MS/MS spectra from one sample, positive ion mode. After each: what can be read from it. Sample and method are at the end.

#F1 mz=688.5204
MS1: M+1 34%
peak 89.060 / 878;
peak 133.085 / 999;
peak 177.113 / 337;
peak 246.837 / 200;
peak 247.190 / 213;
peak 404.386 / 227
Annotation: [M+NH4]+ of C34H70O12; a weak lead is CCCCCCCCCCCCOCCOCCOCCOCCOCCOCCOCCOCCOCCOCCOCCO or something close to it. (p = 0.67). Retention 1471 s. Energy setting: 30.
Peak formulas, by exact mass: 247.190: C13H27O4+; 133.085: C6H13O3+; 89.060: C4H9O2+
Candidates for C34H70O12 [M+NH4]+, with the chance of each: CCCCCCCCCCCCOCCOCCOCCOCCOCCOCCOCCOCCOCCOCCOCCO, p=67%; other, p=33%

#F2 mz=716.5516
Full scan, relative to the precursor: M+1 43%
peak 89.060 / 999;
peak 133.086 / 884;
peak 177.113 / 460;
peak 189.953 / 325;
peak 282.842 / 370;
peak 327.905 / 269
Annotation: C36H78NO12+; most likely C36H74O12 as [M+NH4]+. No structure assigned. Likely class: Organooxygen compounds. A better scan would help confirm this. (p = 0.83). Retention 1471 s. Energy setting: 30.
Peak formulas, by exact mass: 133.086: C6H13O3+; 89.060: C4H9O2+
Candidates for C36H74O12 [M+NH4]+, with the chance of each: CCCCCCCCCCCCCCOCCOCCOCCOCCOCCOCCOCCOCCOCCOCCOCCO, p=36%; other, p=64%

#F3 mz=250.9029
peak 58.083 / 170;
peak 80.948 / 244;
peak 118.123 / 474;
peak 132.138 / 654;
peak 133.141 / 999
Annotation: No formula scored well. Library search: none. The spectrum may be mixed. Retention 1471 s. Energy setting: 30.

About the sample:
Organism: Caenorhabditis elegans
Instrument: Thermo Orbitrap ID-X Tribrid
Study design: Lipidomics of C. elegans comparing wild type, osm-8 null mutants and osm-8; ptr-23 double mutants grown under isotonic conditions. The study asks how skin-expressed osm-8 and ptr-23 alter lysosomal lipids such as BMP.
This injection: time: day 1 adult; medium: NGM plates with OP50, 51 mM NaCl; method: positive mode lipidomics, C18; material: whole worms (day 1 adults); genotype: osm-8(dr170) mutant
Dataset: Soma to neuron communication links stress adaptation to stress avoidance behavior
